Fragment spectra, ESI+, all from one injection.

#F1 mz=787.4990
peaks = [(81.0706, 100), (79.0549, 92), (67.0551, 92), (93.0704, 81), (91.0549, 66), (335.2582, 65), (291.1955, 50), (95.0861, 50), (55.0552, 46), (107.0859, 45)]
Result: Small ions: 107.0859 C8H11+, 95.0861 C7H11+, 93.0704 C7H9+. Energy setting: 27.5.

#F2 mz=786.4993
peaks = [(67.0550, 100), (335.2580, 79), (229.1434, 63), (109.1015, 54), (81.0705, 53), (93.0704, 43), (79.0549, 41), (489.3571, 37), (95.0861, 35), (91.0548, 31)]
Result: Best ion formula, uncertain: C41H72NO13+. Estimated probability 0.56. Energy setting: 27.5.
Annotated peaks: 67.0550: C5H7+ | 79.0549: C6H7+ | 81.0705: C6H9+ | 91.0548: C7H7+ | 93.0704: C7H9+ | 95.0861: C7H11+ | 109.1015: C8H13+ | 229.1434: C12H21O4+ | 335.2580: C21H35O3+ | 489.3571: C30H49O5+

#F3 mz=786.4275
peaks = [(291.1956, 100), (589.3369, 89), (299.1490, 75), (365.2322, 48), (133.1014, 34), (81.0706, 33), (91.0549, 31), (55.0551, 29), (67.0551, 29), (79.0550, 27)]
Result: C39H64NO15+; most likely C39H60O15 as [M+NH4]+. No structure assigned. Estimated probability 0.77. Energy setting: 27.5.
Annotated peaks: 55.0551: C4H7+ | 67.0551: C5H7+ | 79.0550: C6H7+ | 81.0706: C6H9+ | 91.0549: C7H7+ | 133.1014: C10H13+ | 291.1956: C18H27O3+ | 299.1490: C15H23O6+ | 365.2322: C21H33O5+ | 589.3369: C33H49O9+

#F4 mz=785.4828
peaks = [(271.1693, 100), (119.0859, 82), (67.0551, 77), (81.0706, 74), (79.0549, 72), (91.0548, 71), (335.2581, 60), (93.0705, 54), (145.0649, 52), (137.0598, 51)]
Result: Small ions: 137.0598 C8H9O2+, 119.0859 C9H11+, 91.0548 C7H7+. Energy setting: 27.5.

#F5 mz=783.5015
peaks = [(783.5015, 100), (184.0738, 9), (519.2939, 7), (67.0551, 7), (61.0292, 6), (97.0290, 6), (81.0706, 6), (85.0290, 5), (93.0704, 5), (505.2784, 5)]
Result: Small ions: 97.0290 C5H5O2+, 93.0704 C7H9+, 85.0290 C4H5O2+. Energy setting: 27.5.

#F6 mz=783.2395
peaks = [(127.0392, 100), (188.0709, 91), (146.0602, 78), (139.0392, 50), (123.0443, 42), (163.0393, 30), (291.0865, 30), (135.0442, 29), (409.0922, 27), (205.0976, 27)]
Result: Small ions: 139.0392 C7H7O3+, 127.0392 C6H7O3+, 123.0443 C7H7O2+. Energy setting: 27.5.

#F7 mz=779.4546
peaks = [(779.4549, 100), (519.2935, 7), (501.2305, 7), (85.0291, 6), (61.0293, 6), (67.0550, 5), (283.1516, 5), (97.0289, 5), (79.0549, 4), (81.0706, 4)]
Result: Small ions: 97.0289 C5H5O2+. Energy setting: 27.5.

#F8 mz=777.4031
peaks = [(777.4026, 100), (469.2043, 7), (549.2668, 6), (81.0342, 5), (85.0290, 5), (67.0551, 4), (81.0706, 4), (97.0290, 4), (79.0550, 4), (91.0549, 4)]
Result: Small ions: 97.0290 C5H5O2+, 85.0290 C4H5O2+. Energy setting: 27.5.

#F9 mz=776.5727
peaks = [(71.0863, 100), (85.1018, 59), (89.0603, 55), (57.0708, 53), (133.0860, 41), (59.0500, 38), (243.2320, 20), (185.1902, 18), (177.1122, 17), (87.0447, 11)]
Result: Best ion formula, uncertain: C38H82NO14+. Estimated probability 0.58. Energy setting: 27.5.
Annotated peaks: 57.0708: C4H9+ | 59.0500: C3H7O+ | 71.0863: C5H11+ | 85.1018: C6H13+ | 87.0447: C4H7O2+ | 89.0603: C4H9O2+ | 133.0860: C6H13O3+ | 177.1122: C8H17O4+ | 185.1902: C12H25O+ | 243.2320: C15H31O2+
Chance of each structure for C38H78O14 [M+NH4]+: 0.19 CCCCCCCCCCCCOCCOCCOCCOCCOCCOCCOCCOCCOCCOCCOCCOCCOCCO | 0.81 something else

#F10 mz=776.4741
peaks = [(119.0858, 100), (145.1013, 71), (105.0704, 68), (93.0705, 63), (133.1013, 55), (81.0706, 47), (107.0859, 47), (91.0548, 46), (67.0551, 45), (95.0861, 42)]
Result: Small ions: 145.1013 C11H13+, 133.1013 C10H13+, 119.0858 C9H11+, 107.0859 C8H11+, 105.0704 C8H9+, 95.0861 C7H11+, 93.0705 C7H9+, 91.0548 C7H7+. Energy setting: 27.5.

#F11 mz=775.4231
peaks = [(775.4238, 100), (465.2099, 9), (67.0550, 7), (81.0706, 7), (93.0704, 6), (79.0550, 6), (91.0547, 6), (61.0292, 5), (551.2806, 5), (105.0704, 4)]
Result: Small ions: 105.0704 C8H9+, 93.0704 C7H9+, 91.0547 C7H7+. Energy setting: 27.5.

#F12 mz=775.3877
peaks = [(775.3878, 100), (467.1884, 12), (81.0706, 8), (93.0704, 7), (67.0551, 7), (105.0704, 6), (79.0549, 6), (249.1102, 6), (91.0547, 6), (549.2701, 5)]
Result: Small ions: 105.0704 C8H9+, 93.0704 C7H9+, 91.0547 C7H7+. Energy setting: 27.5.

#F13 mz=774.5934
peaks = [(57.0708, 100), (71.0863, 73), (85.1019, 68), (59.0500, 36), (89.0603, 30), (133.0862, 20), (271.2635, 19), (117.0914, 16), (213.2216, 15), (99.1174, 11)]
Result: C39H84NO13+; most likely C39H80O13 as [M+NH4]+. No structure assigned. Estimated probability 0.77. Energy setting: 27.5.
Annotated peaks: 57.0708: C4H9+ | 59.0500: C3H7O+ | 71.0863: C5H11+ | 85.1019: C6H13+ | 89.0603: C4H9O2+ | 99.1174: C7H15+ | 117.0914: C6H13O2+ | 133.0862: C6H13O3+ | 213.2216: C14H29O+ | 271.2635: C17H35O2+
Chance of each structure for C39H80O13 [M+NH4]+: 0.08 CCCCCCCCCCCCCCCOCCOCCOCCOCCOCCOCCOCCOCCOCCOCCOCCOCCO | 0.03 CCCCCCCCCCCCCOCC(C)OCC(C)OCCOCCOCCOCCOCCOCCOCCOCCOCCOCCO (in silico) | 0.03 CCCCCCCCCCCCOCC(C)OCC(C)OCC(C)OCCOCCOCCOCCOCCOCCOCCOCCOCCO (in silico) | 0.86 something else

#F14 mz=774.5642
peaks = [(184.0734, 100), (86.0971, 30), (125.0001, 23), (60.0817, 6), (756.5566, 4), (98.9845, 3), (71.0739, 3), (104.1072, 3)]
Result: C42H81NO9P+; most likely C42H80NO9P as [M+H]+. No structure assigned. Class: Glycerophospholipids. Estimated probability 0.88. Energy setting: 27.5.
Annotated peaks: 60.0817: C3H10N+ | 86.0971: C5H12N+ | 125.0001: C2H6O4P+ | 184.0734: C5H15NO4P+ | 756.5566: C42H79NO8P+ (loss of H2O)

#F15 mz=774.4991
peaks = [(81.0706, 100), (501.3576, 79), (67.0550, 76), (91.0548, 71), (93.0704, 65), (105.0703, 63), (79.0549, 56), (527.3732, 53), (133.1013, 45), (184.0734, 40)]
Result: Small ions: 133.1013 C10H13+, 105.0703 C8H9+, 93.0704 C7H9+, 91.0548 C7H7+. Energy setting: 27.5.

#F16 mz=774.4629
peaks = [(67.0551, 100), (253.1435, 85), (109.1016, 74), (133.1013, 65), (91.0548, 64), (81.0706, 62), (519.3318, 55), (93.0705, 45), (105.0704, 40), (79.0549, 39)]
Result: Best ion formula, uncertain: C39H68NO14+. Estimated probability 0.63. Energy setting: 27.5.
Annotated peaks: 67.0551: C5H7+ | 79.0549: C6H7+ | 81.0706: C6H9+ | 91.0548: C7H7+ | 93.0705: C7H9+ | 105.0704: C8H9+ | 109.1016: C8H13+ | 133.1013: C10H13+ | 253.1435: C14H21O4+ | 519.3318: C30H47O7+

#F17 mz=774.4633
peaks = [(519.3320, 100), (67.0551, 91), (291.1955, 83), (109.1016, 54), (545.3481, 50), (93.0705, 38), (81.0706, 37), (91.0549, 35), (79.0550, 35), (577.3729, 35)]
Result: Best ion formula, uncertain: C39H68NO14+. Estimated probability 0.63. Energy setting: 27.5.
Annotated peaks: 67.0551: C5H7+ | 79.0550: C6H7+ | 81.0706: C6H9+ | 91.0549: C7H7+ | 93.0705: C7H9+ | 109.1016: C8H13+ | 291.1955: C18H27O3+ | 519.3320: C30H47O7+ | 577.3729: C33H53O8+

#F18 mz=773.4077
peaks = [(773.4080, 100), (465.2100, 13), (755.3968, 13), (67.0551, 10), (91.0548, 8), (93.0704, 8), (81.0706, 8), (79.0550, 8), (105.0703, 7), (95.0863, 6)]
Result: Precursor loses H2O to 755.3968. Small ions: 105.0703 C8H9+, 93.0704 C7H9+, 91.0548 C7H7+. Energy setting: 27.5.

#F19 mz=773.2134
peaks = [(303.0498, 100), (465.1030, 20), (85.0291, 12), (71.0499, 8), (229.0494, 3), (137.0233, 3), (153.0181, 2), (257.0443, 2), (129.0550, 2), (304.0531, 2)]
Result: C33H41O21+; most likely C33H40O21 as [M+H]+. No structure assigned. Class: Flavonoids. Estimated probability 0.99. Energy setting: 27.5.
Annotated peaks: 71.0499: C4H7O+ | 85.0291: C4H5O2+ | 303.0498: C15H11O7+ | 465.1030: C21H21O12+
Chance of each structure for C33H40O21 [M+H]+: 0.08 CC1OC(OC2C(Oc3c(-c4ccc(O)c(O)c4)oc4cc(OC5OC(CO)C(O)C(O)C5O)cc(O)c4c3=O)OC(CO)C(O)C2O)C(O)C(O)C1O | 0.04 CC1OC(OCC2OC(Oc3c(-c4ccc(O)cc4)oc4cc(O)c(OC5OC(CO)C(O)C(O)C5O)c(O)c4c3=O)C(O)C(O)C2O)C(O)C(O)C1O | 0.03 CC1OC(OCC2OC(Oc3cc(O)c4c(=O)c(OC5OC(CO)C(O)C(O)C5O)c(-c5ccc(O)c(O)c5)oc4c3)C(O)C(O)C2O)C(O)C(O)C1O | 0.85 something else

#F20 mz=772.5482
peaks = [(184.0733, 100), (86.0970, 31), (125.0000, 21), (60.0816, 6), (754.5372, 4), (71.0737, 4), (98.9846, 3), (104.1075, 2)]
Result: Probably PC 34:3;O, C42H78NO9P, as [M+H]+. Estimated probability 0.87. Energy setting: 27.5.
Annotated peaks: 60.0816: C3H10N+ | 86.0970: C5H12N+ | 125.0000: C2H6O4P+ | 184.0733: C5H15NO4P+ | 754.5372: C42H77NO8P+ (loss of H2O)

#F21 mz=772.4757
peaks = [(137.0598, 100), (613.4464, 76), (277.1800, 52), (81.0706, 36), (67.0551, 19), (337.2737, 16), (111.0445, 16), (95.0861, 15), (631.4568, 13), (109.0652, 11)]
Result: Precursor loses C2H8NO4P to 631.4568. Small ions: 137.0598 C8H9O2+, 111.0445 C6H7O2+, 109.0652 C7H9O+, 95.0861 C7H11+. Energy setting: 27.5.

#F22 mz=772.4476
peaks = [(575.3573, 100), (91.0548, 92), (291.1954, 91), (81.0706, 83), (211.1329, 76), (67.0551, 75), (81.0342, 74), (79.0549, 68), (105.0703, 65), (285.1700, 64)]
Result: Small ions: 105.0703 C8H9+, 91.0548 C7H7+. Energy setting: 27.5.

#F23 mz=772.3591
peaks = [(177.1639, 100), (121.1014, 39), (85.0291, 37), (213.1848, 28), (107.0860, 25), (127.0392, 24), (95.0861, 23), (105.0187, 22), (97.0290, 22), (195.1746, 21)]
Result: Best ion formula, uncertain: C33H58NO19+. Estimated probability 0.59. Energy setting: 27.5.
Annotated peaks: 85.0291: C4H5O2+ | 95.0861: C7H11+ | 97.0290: C5H5O2+ | 105.0187: C3H5O4+ | 107.0860: C8H11+ | 121.1014: C9H13+ | 127.0392: C6H7O3+ | 177.1639: C13H21+ | 195.1746: C13H23O+ | 213.1848: C13H25O2+

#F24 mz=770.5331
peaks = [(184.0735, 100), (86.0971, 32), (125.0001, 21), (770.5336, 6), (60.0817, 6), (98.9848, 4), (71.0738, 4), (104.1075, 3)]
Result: A weak lead: PC 34:4;O, C42H76NO9P, [M+H]+. Estimated probability 0.69. Energy setting: 27.5.
Annotated peaks: 60.0817: C3H10N+ | 86.0971: C5H12N+ | 125.0001: C2H6O4P+ | 184.0735: C5H15NO4P+ | 770.5336: C42H77NO9P+ precursor

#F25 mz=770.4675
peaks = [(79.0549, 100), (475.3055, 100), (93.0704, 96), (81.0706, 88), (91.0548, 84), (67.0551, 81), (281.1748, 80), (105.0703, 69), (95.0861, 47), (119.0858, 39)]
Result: Small ions: 119.0858 C9H11+, 105.0703 C8H9+, 95.0861 C7H11+, 93.0704 C7H9+, 91.0548 C7H7+. Energy setting: 27.5.

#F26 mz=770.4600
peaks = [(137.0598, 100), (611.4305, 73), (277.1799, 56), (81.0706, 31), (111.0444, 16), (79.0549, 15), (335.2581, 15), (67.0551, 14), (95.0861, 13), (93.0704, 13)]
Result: Small ions: 137.0598 C8H9O2+, 111.0444 C6H7O2+, 95.0861 C7H11+, 93.0704 C7H9+. Energy setting: 27.5.

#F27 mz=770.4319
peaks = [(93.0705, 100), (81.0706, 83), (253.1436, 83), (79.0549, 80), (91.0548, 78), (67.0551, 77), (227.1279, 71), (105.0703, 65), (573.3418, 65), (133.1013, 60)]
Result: C39H64NO14+; most likely C39H60O14 as [M+NH4]+. No structure assigned. Estimated probability 0.76. Energy setting: 27.5.
Annotated peaks: 67.0551: C5H7+ | 79.0549: C6H7+ | 81.0706: C6H9+ | 91.0548: C7H7+ | 93.0705: C7H9+ | 105.0703: C8H9+ | 133.1013: C10H13+ | 227.1279: C12H19O4+ | 253.1436: C14H21O4+ | 573.3418: C33H49O8+

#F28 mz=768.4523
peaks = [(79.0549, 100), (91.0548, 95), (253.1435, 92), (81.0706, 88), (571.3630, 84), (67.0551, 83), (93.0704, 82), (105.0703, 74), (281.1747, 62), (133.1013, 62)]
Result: C40H66NO13+; most likely C40H62O13 as [M+NH4]+. No structure assigned. Estimated probability 0.76. Energy setting: 27.5.
Annotated peaks: 67.0551: C5H7+ | 79.0549: C6H7+ | 81.0706: C6H9+ | 91.0548: C7H7+ | 93.0704: C7H9+ | 105.0703: C8H9+ | 133.1013: C10H13+ | 253.1435: C14H21O4+ | 281.1747: C16H25O4+ | 571.3630: C34H51O7+

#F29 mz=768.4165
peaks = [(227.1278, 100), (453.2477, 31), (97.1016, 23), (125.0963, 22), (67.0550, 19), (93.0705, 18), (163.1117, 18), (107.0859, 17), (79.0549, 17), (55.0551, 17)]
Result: Best ion formula, uncertain: C39H62NO14+. Estimated probability 0.63. Energy setting: 27.5.
Annotated peaks: 55.0551: C4H7+ | 67.0550: C5H7+ | 79.0549: C6H7+ | 93.0705: C7H9+ | 97.1016: C7H13+ | 107.0859: C8H11+ | 125.0963: C8H13O+ | 163.1117: C11H15O+ | 227.1278: C12H19O4+ | 453.2477: C24H37O8+

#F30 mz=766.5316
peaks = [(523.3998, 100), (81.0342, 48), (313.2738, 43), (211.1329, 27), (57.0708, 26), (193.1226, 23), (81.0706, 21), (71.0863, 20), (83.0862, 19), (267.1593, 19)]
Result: Best ion formula, uncertain: C39H76NO13+. This spectrum alone may not be enough to confirm it. Estimated probability 0.61. Energy setting: 27.5.
Annotated peaks: 57.0708: C4H9+ | 71.0863: C5H11+ | 81.0342: C5H5O+ | 81.0706: C6H9+ | 83.0862: C6H11+ | 193.1226: C12H17O2+ | 211.1329: C12H19O3+ | 267.1593: C15H23O4+ | 313.2738: C19H37O3+
Chance of each structure for C39H72O13 [M+NH4]+: 0.26 CCCCCCCCCc1ccc(OCCOCCOCCOCCOCCOCCOCCOCCOCCOCCOCCOCCO)cc1 | 0.03 CCCCC(CCCC)c1ccc(OCCOCCOCCOCCOCCOCCOCCOCCOCCOCCOCCOCCO)cc1 | 0.71 something else

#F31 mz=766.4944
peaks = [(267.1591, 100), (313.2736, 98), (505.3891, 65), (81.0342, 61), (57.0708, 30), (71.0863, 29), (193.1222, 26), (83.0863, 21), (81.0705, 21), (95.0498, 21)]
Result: Best ion formula, uncertain: C38H72NO14+. Estimated probability 0.68. Energy setting: 27.5.
Annotated peaks: 57.0708: C4H9+ | 71.0863: C5H11+ | 81.0342: C5H5O+ | 81.0705: C6H9+ | 83.0863: C6H11+ | 95.0498: C6H7O+ | 193.1222: C12H17O2+ | 267.1591: C15H23O4+ | 313.2736: C19H37O3+

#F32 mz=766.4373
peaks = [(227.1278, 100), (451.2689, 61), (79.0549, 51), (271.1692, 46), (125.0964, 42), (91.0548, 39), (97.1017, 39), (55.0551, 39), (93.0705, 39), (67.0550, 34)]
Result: Best ion formula, uncertain: C40H64NO13+. Estimated probability 0.80. Energy setting: 27.5.
Annotated peaks: 55.0551: C4H7+ | 67.0550: C5H7+ | 79.0549: C6H7+ | 91.0548: C7H7+ | 93.0705: C7H9+ | 97.1017: C7H13+ | 125.0964: C8H13O+ | 227.1278: C12H19O4+ | 271.1692: C18H23O2+ | 451.2689: C25H39O7+

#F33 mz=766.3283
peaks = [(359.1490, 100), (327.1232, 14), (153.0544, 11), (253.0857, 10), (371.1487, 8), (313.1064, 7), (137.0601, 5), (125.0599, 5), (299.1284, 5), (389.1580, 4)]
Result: C37H52NO16+; most likely C37H48O16 as [M+NH4]+. No structure assigned. Estimated probability 0.87. Energy setting: 27.5.
Annotated peaks: 125.0599: C7H9O2+ | 137.0601: C8H9O2+ | 153.0544: C8H9O3+ | 253.0857: C16H13O3+ | 299.1284: C18H19O4+ | 327.1232: C19H19O5+ | 359.1490: C20H23O6+ | 371.1487: C21H23O6+

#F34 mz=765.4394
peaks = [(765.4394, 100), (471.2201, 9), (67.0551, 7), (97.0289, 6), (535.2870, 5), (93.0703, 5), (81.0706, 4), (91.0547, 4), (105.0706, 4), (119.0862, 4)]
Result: Small ions: 119.0862 C9H11+, 97.0289 C5H5O2+, 93.0703 C7H9+, 91.0547 C7H7+. Energy setting: 27.5.

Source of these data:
Study organism: Tamarindus indica
Instrument: Q Exactive
Project: Reference metabolome of Tamarindus indica, several tissues, redundant spectra removed
